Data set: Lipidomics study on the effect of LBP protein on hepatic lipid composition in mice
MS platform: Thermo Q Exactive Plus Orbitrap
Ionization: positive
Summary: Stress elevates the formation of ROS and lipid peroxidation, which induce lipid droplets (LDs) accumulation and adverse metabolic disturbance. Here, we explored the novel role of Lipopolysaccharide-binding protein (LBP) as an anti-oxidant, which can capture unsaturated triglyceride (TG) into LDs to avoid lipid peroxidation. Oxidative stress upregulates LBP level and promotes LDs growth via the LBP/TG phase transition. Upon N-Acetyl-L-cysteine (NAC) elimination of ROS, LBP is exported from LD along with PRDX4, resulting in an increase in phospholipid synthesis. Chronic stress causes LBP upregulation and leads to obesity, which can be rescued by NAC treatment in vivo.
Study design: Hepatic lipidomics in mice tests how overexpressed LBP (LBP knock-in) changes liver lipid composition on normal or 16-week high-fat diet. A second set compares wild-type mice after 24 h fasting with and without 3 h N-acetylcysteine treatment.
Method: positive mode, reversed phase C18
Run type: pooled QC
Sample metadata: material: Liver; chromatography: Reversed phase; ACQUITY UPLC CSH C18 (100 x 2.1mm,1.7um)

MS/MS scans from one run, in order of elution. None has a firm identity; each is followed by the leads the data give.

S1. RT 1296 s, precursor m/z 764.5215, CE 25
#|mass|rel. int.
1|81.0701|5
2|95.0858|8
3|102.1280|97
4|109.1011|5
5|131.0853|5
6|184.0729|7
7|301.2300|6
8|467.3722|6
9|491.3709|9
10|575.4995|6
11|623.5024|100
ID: Composition C43H75NO8P+; not identified further. The spectrum may be mixed.

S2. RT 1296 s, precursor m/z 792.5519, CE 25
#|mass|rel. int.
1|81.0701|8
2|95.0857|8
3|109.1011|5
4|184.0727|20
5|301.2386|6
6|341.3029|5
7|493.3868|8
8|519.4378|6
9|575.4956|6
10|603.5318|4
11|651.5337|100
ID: Composition C45H79NO8P+; not identified further.

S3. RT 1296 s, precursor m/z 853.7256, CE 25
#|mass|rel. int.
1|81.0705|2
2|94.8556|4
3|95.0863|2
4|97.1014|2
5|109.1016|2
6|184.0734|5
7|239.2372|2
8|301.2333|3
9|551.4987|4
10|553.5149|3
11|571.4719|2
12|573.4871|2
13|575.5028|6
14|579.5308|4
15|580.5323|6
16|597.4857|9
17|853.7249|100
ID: Small ions: 109.1016 C8H13+, 97.1014 C7H13+, 95.0863 C7H11+, 81.0705 C6H9+. Formula: undetermined. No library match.

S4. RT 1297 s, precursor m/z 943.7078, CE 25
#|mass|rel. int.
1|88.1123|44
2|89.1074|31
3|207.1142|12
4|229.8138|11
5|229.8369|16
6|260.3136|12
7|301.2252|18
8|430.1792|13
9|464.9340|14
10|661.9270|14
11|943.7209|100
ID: Small ions: 89.1074 C4H13N2+, 88.1123 C5H14N+. Formula: undetermined. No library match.

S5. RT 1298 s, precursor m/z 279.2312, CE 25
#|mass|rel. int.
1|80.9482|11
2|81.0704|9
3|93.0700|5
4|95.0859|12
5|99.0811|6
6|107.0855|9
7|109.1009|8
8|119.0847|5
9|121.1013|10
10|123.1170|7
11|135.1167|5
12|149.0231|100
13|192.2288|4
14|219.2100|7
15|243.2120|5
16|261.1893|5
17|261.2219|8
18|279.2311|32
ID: Composition C18H31O2+; not identified further. The spectrum may be mixed.

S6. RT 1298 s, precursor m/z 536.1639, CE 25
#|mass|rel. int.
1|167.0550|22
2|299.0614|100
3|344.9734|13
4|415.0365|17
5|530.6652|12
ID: Reads as siloxane background ion. Estimated probability 0.95.

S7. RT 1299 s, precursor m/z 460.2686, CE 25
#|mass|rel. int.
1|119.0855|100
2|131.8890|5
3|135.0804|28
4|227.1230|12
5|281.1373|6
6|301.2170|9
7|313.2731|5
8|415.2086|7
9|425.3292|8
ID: Best ion formula, uncertain: C26H38NO6+. A better scan would help confirm this. Estimated probability 0.85.
Assigned peaks: 119.0855 C9H11+; 135.0804 C9H11O+; 301.2170 C20H29O2+

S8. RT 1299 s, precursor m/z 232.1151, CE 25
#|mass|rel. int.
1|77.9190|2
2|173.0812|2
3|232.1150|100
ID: [M+Na]+ of C8H19NO5, probably bis-tris, OCCN(CCO)C(CO)(CO)CO. This ion alone may not settle the call. Estimated probability 0.75.
Assigned peaks: 173.0812 C8H13O4+ loss of H6NNaO; 232.1150 C8H19NNaO5+ precursor
